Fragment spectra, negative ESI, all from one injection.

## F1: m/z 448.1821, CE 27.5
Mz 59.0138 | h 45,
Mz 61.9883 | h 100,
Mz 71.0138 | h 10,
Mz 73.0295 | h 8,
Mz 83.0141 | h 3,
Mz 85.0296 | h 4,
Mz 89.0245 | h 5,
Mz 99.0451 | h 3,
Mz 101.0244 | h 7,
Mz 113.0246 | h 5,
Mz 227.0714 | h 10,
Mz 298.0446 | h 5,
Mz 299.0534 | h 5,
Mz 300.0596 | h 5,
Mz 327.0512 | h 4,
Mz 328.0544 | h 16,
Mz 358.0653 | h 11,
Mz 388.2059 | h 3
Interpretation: Ranked ion formulas (unconfirmed): C19H30NO11- (67% of fragment height). Assuming C19H30NO11-: main product ions: 227.0714 C14H11O3-, 113.0246 C5H5O3-, 101.0244 C4H5O3-, 89.0245 C3H5O3-, 73.0295 C3H5O2-, 71.0138 C3H3O2-, 59.0138 C2H3O2-.

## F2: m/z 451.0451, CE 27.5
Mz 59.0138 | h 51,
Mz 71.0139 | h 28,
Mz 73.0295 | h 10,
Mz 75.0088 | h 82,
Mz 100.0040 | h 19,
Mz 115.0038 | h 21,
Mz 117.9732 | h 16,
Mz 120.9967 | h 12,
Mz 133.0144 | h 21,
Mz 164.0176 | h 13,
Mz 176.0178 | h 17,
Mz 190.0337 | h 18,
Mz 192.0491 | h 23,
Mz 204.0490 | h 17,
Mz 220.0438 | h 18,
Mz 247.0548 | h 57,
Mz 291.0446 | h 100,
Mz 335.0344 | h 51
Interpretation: Low-mass fragments fit 115.0038 C4H3O4-, 100.0040 C3H2NO3-, 75.0088 C2H3O3-, 73.0295 C3H5O2-, 71.0139 C3H3O2-, 59.0138 C2H3O2-. Ranked ion formulas (unconfirmed): C18H15N2O10S- (100% of fragment height).

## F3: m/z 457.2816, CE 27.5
Mz 59.0137 | h 21 | id C2H3O2-,
Mz 61.9883 | h 3,
Mz 69.9147 | h 2,
Mz 71.0138 | h 12 | id C3H3O2-,
Mz 87.0088 | h 4,
Mz 89.0245 | h 14 | id C3H5O3-,
Mz 101.0242 | h 3,
Mz 113.0252 | h 4,
Mz 119.0348 | h 3,
Mz 125.0246 | h 2,
Mz 131.0354 | h 2,
Mz 161.0457 | h 5 | id C6H9O5-,
Mz 179.0565 | h 13 | id C6H11O6-,
Mz 189.0990 | h 3,
Mz 277.2172 | h 100 | id C18H29O2-,
Mz 278.2207 | h 14,
Mz 312.9233 | h 2,
Mz 409.3375 | h 5
Interpretation: Tentative composition C24H41O8-. Likely class: Fatty Acyls. Estimated probability 0.76.
Candidates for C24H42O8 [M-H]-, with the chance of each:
  CCC=CCC=CCC=CCCCCCCCC(=O)OC(O)C(O)C(O)C(O)C(O)CO 0.45
  none of these 0.55

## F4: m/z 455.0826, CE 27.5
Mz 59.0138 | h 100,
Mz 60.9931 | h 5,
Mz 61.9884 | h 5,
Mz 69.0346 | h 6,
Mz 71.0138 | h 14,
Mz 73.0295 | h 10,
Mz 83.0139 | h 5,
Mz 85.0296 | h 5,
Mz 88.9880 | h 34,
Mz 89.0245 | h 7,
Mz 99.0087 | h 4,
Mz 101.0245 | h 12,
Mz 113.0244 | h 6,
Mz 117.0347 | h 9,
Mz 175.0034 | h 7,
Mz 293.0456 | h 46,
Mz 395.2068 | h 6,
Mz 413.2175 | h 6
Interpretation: Ranked ion formulas (unconfirmed): C19H19O13- (82% of fragment height); C13H20N4O12P- (93% of fragment height); C24H15N4O4S- (89% of fragment height). The first would be C19H20O13 as [M-H]-. Assuming C19H19O13-: fragment formulas: 293.0456 C17H9O5-, 117.0347 C8H5O-, 113.0244 C5H5O3-, 101.0245 C4H5O3-, 99.0087 C4H3O3-, 89.0245 C3H5O3-, 88.9880 C2HO4-, 85.0296 C4H5O2-, 83.0139 C4H3O2-, 73.0295 C3H5O2-, 71.0138 C3H3O2-, 69.0346 C4H5O-, 60.9931 CHO3-, 59.0138 C2H3O2-.

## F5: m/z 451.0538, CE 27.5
Mz 59.0138 | h 6 | id C2H3O2-,
Mz 71.0137 | h 3,
Mz 79.9572 | h 2,
Mz 85.0296 | h 2,
Mz 96.9601 | h 100 | id HO4S-,
Mz 191.0560 | h 30 | id C7H11O6-,
Mz 289.0708 | h 2,
Mz 353.0872 | h 4
Interpretation: Tentative composition C16H19O13S-. Estimated probability 0.70.
Candidates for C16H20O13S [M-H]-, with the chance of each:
  O=C(CC(OS(=O)(=O)O)c1ccc(O)c(O)c1)OC1CC(O)(C(=O)O)CC(O)C1O (in silico) 0.11
  none of these 0.89

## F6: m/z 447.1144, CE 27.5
Mz 57.0345 | h 18 | id C3H5O-,
Mz 59.0138 | h 32 | id C2H3O2-,
Mz 71.0138 | h 11 | id C3H3O2-,
Mz 85.0296 | h 5 | id C4H5O2-,
Mz 89.0243 | h 5 | id C3H5O3-,
Mz 95.0138 | h 6 | id C5H3O2-,
Mz 99.0453 | h 6 | id C5H7O2-,
Mz 101.0246 | h 10 | id C4H5O3-,
Mz 108.0218 | h 60 | id C6H4O2-•,
Mz 109.0299 | h 14 | id C6H5O2-,
Mz 111.0090 | h 21 | id C5H3O3-,
Mz 113.0243 | h 7 | id C5H5O3-,
Mz 141.0195 | h 54 | id C6H5O4-,
Mz 152.0116 | h 100 | id C7H4O4-•,
Mz 153.0193 | h 7 | id C7H5O4-,
Mz 161.0454 | h 7 | id C6H9O5-,
Mz 177.0189 | h 7 | id C9H5O4-,
Mz 447.1145 | h 100 | id C18H23O13- precursor
Interpretation: Tentatively O=C(O)c1cc(OC2OC(CO)C(O)C(O)C2OC2OCC(O)(CO)C2O)ccc1O or a related isomer (C18H24O13, [M-H]-). Likely class: Organooxygen compounds. Estimated probability 0.59.
Candidates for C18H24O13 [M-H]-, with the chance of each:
  O=C(O)c1cc(OC2OC(CO)C(O)C(O)C2OC2OCC(O)(CO)C2O)ccc1O 0.59
  none of these 0.41

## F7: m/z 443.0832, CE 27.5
Mz 59.0139 | h 10 | id C2H3O2-,
Mz 60.9931 | h 17 | id CHO3-,
Mz 61.9884 | h 5,
Mz 71.0139 | h 9 | id C3H3O2-,
Mz 73.0295 | h 5 | id C3H5O2-,
Mz 85.0296 | h 5 | id C4H5O2-,
Mz 88.9881 | h 100 | id C2HO4-,
Mz 101.0245 | h 5 | id C4H5O3-,
Mz 115.0039 | h 3,
Mz 119.0501 | h 4,
Mz 135.0453 | h 4,
Mz 163.0400 | h 4 | id C9H7O3-,
Mz 180.0674 | h 6,
Mz 181.0708 | h 3,
Mz 191.0563 | h 69 | id C7H11O6-,
Mz 192.0597 | h 4,
Mz 327.0872 | h 5,
Mz 353.0875 | h 7 | id C16H17O9- loss of C2H2O4
Interpretation: Tentative composition C18H19O13-. Estimated probability 0.63.

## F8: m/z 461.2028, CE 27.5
Mz 59.0138 | h 91 | id C2H3O2-,
Mz 61.9883 | h 41,
Mz 69.0346 | h 27 | id C4H5O-,
Mz 71.0139 | h 16 | id C3H3O2-,
Mz 73.0294 | h 10 | id C3H5O2-,
Mz 79.0189 | h 20 | id C5H3O-,
Mz 85.0295 | h 9 | id C4H5O2-,
Mz 89.0243 | h 7 | id C3H5O3-,
Mz 97.0295 | h 17 | id C5H5O2-,
Mz 101.0244 | h 9 | id C4H5O3-,
Mz 107.0138 | h 42,
Mz 121.0294 | h 7 | id C7H5O2-,
Mz 123.0087 | h 8,
Mz 125.0244 | h 31 | id C6H5O3-,
Mz 151.0035 | h 60,
Mz 242.0583 | h 100 | id C14H10O4-•,
Mz 257.0816 | h 79,
Mz 417.2126 | h 20 | id C20H33O9- loss of CO2
Interpretation: Tentative composition C21H33O11-. Estimated probability 0.88.

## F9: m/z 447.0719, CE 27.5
Mz 57.0344 | h 3,
Mz 59.0138 | h 18 | id C2H3O2-,
Mz 71.0138 | h 2 | id C3H3O2-,
Mz 99.0450 | h 3,
Mz 101.0242 | h 2 | id C4H5O3-,
Mz 123.0452 | h 4,
Mz 211.0398 | h 3 | id C13H7O3-,
Mz 223.0399 | h 3,
Mz 239.0347 | h 5,
Mz 267.0295 | h 13,
Mz 268.0368 | h 6,
Mz 282.0166 | h 5,
Mz 283.0246 | h 3,
Mz 295.0245 | h 60,
Mz 296.0312 | h 22,
Mz 297.0375 | h 4,
Mz 323.0192 | h 8,
Mz 447.0717 | h 100 | id C24H15O9- precursor
Interpretation: [M-H]- of C24H16O9, probably Mururin A, O=c1cc2oc3cc4c(c5oc(O)cc(c2cc1O)c35)CC(O)C(c1ccc(O)c(O)c1)O4. Estimated probability 0.74.
Candidates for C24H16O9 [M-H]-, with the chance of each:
  Mururin A, O=c1cc2oc3cc4c(c5oc(O)cc(c2cc1O)c35)CC(O)C(c1ccc(O)c(O)c1)O4 0.74
  none of these 0.26

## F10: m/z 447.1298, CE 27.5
Mz 59.0138 | h 16 | id C2H3O2-,
Mz 69.0346 | h 63 | id C4H5O-,
Mz 79.0189 | h 50 | id C5H3O-,
Mz 95.0138 | h 11 | id C5H3O2-,
Mz 97.0296 | h 36 | id C5H5O2-,
Mz 107.0139 | h 88,
Mz 108.0221 | h 20 | id C6H4O2-•,
Mz 123.0089 | h 18,
Mz 125.0246 | h 57 | id C6H5O3-,
Mz 135.0089 | h 65,
Mz 151.0038 | h 74,
Mz 152.0116 | h 51 | id C7H4O4-•,
Mz 153.0197 | h 5 | id C7H5O4-,
Mz 177.0191 | h 10 | id C9H5O4-,
Mz 242.0585 | h 100 | id C14H10O4-•,
Mz 243.0659 | h 73 | id C14H11O4-,
Mz 244.0705 | h 7,
Mz 447.1302 | h 40 | id C22H23O10- precursor
Interpretation: Tentatively CC(=O)OC1C(Oc2ccc(O)cc2C(=O)OCc2ccccc2)OC(CO)C(O)C1O or a related isomer (C22H24O10, [M-H]-). Likely class: Organooxygen compounds. Estimated probability 0.52.

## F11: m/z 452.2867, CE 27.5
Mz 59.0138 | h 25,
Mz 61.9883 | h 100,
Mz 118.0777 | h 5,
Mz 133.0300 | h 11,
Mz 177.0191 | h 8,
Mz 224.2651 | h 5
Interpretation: Ranked ion formulas (unconfirmed): C21H42NO9- (83% of fragment height). Assuming C21H42NO9-: fragments: 177.0191 C9H5O4-, 133.0300 C8H5O2-, 59.0138 C2H3O2-.

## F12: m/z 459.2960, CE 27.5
Mz 55.0334 | h 4,
Mz 59.0137 | h 13 | id C2H3O2-,
Mz 71.0135 | h 4,
Mz 77.0469 | h 4,
Mz 89.0245 | h 11 | id C3H5O3-,
Mz 101.0247 | h 5 | id C4H5O3-,
Mz 116.9285 | h 8,
Mz 119.0356 | h 4 | id C4H7O4-,
Mz 179.0563 | h 9 | id C6H11O6-,
Mz 199.7978 | h 5,
Mz 279.2326 | h 100 | id C18H31O2-,
Mz 280.2366 | h 9,
Mz 383.2695 | h 5
Interpretation: C24H43O8-; most likely C24H44O8 as [M-H]-. No structure assigned. Likely class: Fatty Acyls. Estimated probability 0.77.
Candidates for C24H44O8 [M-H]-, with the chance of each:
  CCCCCC=CCC=CCCCCCCCC(=O)OC(O)C(O)C(O)C(O)C(O)CO 0.43
  none of these 0.57

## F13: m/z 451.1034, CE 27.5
Mz 59.0138 | h 8 | id C2H3O2-,
Mz 109.0295 | h 24 | id C6H5O2-,
Mz 123.0452 | h 11 | id C7H7O2-,
Mz 151.0399 | h 6 | id C8H7O3-,
Mz 161.0244 | h 7 | id C9H5O3-,
Mz 177.0192 | h 22 | id C9H5O4-,
Mz 189.0192 | h 51,
Mz 190.0265 | h 11,
Mz 191.0350 | h 11 | id C10H7O4-,
Mz 202.0270 | h 14 | id C11H6O4-•,
Mz 203.0351 | h 7 | id C11H7O4-,
Mz 216.0063 | h 8,
Mz 217.0140 | h 33,
Mz 219.0297 | h 11 | id C11H7O5-,
Mz 231.0297 | h 10 | id C12H7O5-,
Mz 341.0662 | h 100 | id C18H13O7-,
Mz 342.0692 | h 12,
Mz 451.1031 | h 21 | id C24H19O9- precursor
Interpretation: C24H19O9-; most likely C24H20O9 as [M-H]-. No structure assigned. Likely class: Flavonoids. Estimated probability 0.99.
Candidates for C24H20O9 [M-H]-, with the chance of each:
  Cinchonain-Ib, O=C1CC(c2ccc(O)c(O)c2)c2c(cc(O)c3c2OC(c2ccc(O)c(O)c2)C(O)C3)O1 0.30
  cinchonain Id, O=C1CC(c2ccc(O)c(O)c2)c2c(O)cc3c(c2O1)CC(O)C(c1ccc(O)c(O)c1)O3 0.21
  O=C1CC(c2ccc(O)c(O)c2)c2c(cc3c(c2O)CC(O)C(c2ccc(O)c(O)c2)O3)O1 0.05
  none of these 0.44

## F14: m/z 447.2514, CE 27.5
Mz 78.9591 | h 9 | id O3P-,
Mz 110.9853 | h 6 | id CH4O4P-,
Mz 167.0114 | h 7 | id C4H8O5P-,
Mz 185.0219 | h 4,
Mz 279.2327 | h 100 | id C18H31O2-,
Mz 280.2360 | h 11,
Mz 447.2509 | h 11 | id C22H40O7P- precursor
Interpretation: Tentatively CCCCCC=CCC=CCCCCCCCC(=O)OCC(O)COP(=O)(O)OC or a related isomer (C22H41O7P, [M-H]-). Likely class: Glycerophospholipids. Estimated probability 0.55.
Candidates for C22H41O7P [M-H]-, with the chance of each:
  CCCCCC=CCC=CCCCCCCCC(=O)OCC(O)COP(=O)(O)OC 0.55
  CCCCCC=CCC=CCCCCCCCC(=O)OC(CO)COP(=O)(O)OC (in silico) 0.06
  none of these 0.39

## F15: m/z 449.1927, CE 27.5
Mz 59.0138 | h 13 | id C2H3O2-,
Mz 71.0138 | h 4 | id C3H3O2-,
Mz 93.0346 | h 6 | id C6H5O-,
Mz 97.0169 | h 3,
Mz 124.0768 | h 25 | id C7H10NO-,
Mz 132.0218 | h 4,
Mz 162.0557 | h 5 | id C9H8NO2-,
Mz 163.0642 | h 4,
Mz 173.0454 | h 4 | id C7H9O5-,
Mz 178.0508 | h 4 | id C9H8NO3-,
Mz 190.0271 | h 11 | id C10H6O4-•,
Mz 191.0562 | h 7 | id C7H11O6-,
Mz 222.0167 | h 5,
Mz 245.0817 | h 100 | id C14H13O4-,
Mz 246.0850 | h 8,
Mz 287.1400 | h 71 | id C16H19N2O3-,
Mz 288.1432 | h 7,
Mz 329.1501 | h 11
Interpretation: Tentative composition C22H29N2O8-. Estimated probability 0.62.

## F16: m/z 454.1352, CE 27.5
Mz 59.0138 | h 19 | id C2H3O2-,
Mz 61.9883 | h 100,
Mz 71.0137 | h 4,
Mz 73.0295 | h 3,
Mz 101.0245 | h 2,
Mz 251.1648 | h 9,
Mz 413.2195 | h 2
Interpretation: Tentative composition C21H23ClF2N3O4-. Estimated probability 0.60.

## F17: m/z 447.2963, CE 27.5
Mz 59.0138 | h 100 | id C2H3O2-,
Mz 61.9883 | h 3,
Mz 71.0138 | h 5 | id C3H3O2-,
Mz 89.0246 | h 4,
Mz 101.0248 | h 2,
Mz 113.0245 | h 2,
Mz 153.0921 | h 2,
Mz 161.0456 | h 4,
Mz 225.1495 | h 5 | id C13H21O3-,
Mz 284.0331 | h 3,
Mz 285.0405 | h 5,
Mz 297.0401 | h 2,
Mz 299.0551 | h 2,
Mz 327.0508 | h 11,
Mz 355.2489 | h 10 | id C20H35O5- loss of C3H8O3,
Mz 356.2501 | h 2,
Mz 357.0600 | h 5,
Mz 387.2022 | h 4
Interpretation: C23H43O8-; most likely C23H44O8 as [M-H]-. No structure assigned. Estimated probability 0.82.

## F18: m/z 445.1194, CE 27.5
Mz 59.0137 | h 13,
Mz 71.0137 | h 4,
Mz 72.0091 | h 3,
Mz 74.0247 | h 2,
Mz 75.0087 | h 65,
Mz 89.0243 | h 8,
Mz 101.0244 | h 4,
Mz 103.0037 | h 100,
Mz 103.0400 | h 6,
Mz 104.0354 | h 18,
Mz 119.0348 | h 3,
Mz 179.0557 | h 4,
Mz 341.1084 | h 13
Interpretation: Ranked ion formulas (unconfirmed): C28H17N2O4- (88% of fragment height); C20H21N4O6S- (94% of fragment height). The first would be C28H18N2O4 as [M-H]-. Assuming C28H17N2O4-: main product ions: 341.1084 C25H13N2-, 103.0037 C3H3O4-, 101.0244 C4H5O3-, 75.0087 C2H3O3-, 71.0137 C3H3O2-, 59.0137 C2H3O2-.

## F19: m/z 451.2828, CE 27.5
Mz 78.9590 | h 16 | id O3P-,
Mz 110.9853 | h 10 | id CH4O4P-,
Mz 167.0113 | h 12 | id C4H8O5P-,
Mz 185.0219 | h 2,
Mz 283.2639 | h 100 | id C18H35O2-,
Mz 284.2675 | h 9,
Mz 451.2829 | h 18 | id C22H44O7P- precursor
Interpretation: [M-H]- of C22H45O7P; probably CCCCCCCCCCCCCCCCCC(=O)OCC(O)COP(=O)(O)OC or a near isomer. Likely class: Glycerophospholipids. Estimated probability 0.72.
Candidates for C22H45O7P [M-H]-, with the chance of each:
  CCCCCCCCCCCCCCCCCC(=O)OCC(O)COP(=O)(O)OC 0.72
  CCCCCCCCCCCCCCCCCC(=O)OC(CO)COP(=O)(O)OC (in silico) 0.03
  none of these 0.25

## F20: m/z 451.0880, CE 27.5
Mz 59.0138 | h 100 | id C2H3O2-,
Mz 61.9883 | h 25,
Mz 71.0138 | h 56 | id C3H3O2-,
Mz 73.0294 | h 8 | id C3H5O2-,
Mz 89.0246 | h 9 | id C3H5O3-,
Mz 101.0242 | h 8 | id C4H5O3-,
Mz 115.0037 | h 50 | id C4H3O4-,
Mz 120.9965 | h 14,
Mz 133.0143 | h 72 | id C4H5O5-,
Mz 217.0324 | h 8,
Mz 247.0549 | h 11,
Mz 267.0288 | h 8,
Mz 285.0405 | h 9 | id C15H9O6-,
Mz 291.0443 | h 13,
Mz 335.0345 | h 8,
Mz 371.0881 | h 18,
Mz 416.0531 | h 11,
Mz 435.0713 | h 27
Interpretation: Tentative composition C20H19O12-. Estimated probability 0.80.

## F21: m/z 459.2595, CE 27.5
Mz 59.0137 | h 100 | id C2H3O2-,
Mz 71.0138 | h 8 | id C3H3O2-,
Mz 73.0294 | h 4,
Mz 85.0294 | h 4,
Mz 89.0244 | h 4,
Mz 101.0244 | h 8 | id C4H5O3-,
Mz 113.0243 | h 5 | id C5H5O3-
Interpretation: C23H39O9-; most likely C23H40O9 as [M-H]-. No structure assigned. Estimated probability 0.74.

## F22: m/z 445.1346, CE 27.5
Mz 57.0345 | h 11 | id C3H5O-,
Mz 59.0137 | h 14 | id C2H3O2-,
Mz 71.0138 | h 4 | id C3H3O2-,
Mz 93.0346 | h 5 | id C6H5O-,
Mz 99.0451 | h 5 | id C5H7O2-,
Mz 101.0245 | h 3,
Mz 121.0294 | h 17 | id C7H5O2-,
Mz 125.0243 | h 2,
Mz 139.0400 | h 100 | id C7H7O3-,
Mz 140.0431 | h 4,
Mz 269.0460 | h 2,
Mz 301.0925 | h 13 | id C13H17O8-,
Mz 343.1040 | h 3,
Mz 427.1252 | h 2
Interpretation: Tentative composition C19H25O12-. Estimated probability 0.83.

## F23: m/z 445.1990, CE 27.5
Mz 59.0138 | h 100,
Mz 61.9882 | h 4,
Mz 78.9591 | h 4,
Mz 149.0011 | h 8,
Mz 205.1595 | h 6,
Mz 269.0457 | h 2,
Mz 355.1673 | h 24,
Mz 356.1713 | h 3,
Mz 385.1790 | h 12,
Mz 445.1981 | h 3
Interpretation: Precursor loses C2H4O2 to 385.1790. Low-mass fragments fit 59.0138 C2H3O2-.

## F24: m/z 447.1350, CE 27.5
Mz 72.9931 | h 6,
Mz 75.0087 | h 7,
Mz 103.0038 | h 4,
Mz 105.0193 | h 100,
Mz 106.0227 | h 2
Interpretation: Low-mass fragments fit 105.0193 C3H5O4-, 75.0087 C2H3O3-, 72.9931 C2HO3-.

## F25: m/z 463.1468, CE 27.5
Mz 59.0138 | h 30 | id C2H3O2-,
Mz 71.0138 | h 12 | id C3H3O2-,
Mz 73.0295 | h 5 | id C3H5O2-,
Mz 75.0087 | h 15 | id C2H3O3-,
Mz 85.0294 | h 8 | id C4H5O2-,
Mz 113.0242 | h 8 | id C5H5O3-,
Mz 135.0453 | h 6 | id C8H7O2-,
Mz 198.0670 | h 10 | id C11H8N3O-,
Mz 241.0730 | h 63,
Mz 242.0785 | h 17,
Mz 243.0878 | h 7 | id C11H15O6-,
Mz 249.0614 | h 8 | id C9H13O8-,
Mz 257.1036 | h 6 | id C12H17O6-,
Mz 285.0992 | h 9,
Mz 373.1404 | h 6 | id C19H21N2O6- loss of CH2N2O3,
Mz 377.1462 | h 6 | id C17H21N4O6- loss of C3H2O3,
Mz 419.1570 | h 100 | id C19H23N4O7- loss of CO2,
Mz 420.1590 | h 10
Interpretation: C20H23N4O9-; most likely C20H24N4O9 as [M-H]-. No structure assigned. Estimated probability 0.80.

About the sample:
Study organism: Ficus carica
Instrument: Q Exactive
Dataset: Reference metabolome of Ficus carica, several tissues, redundant spectra removed
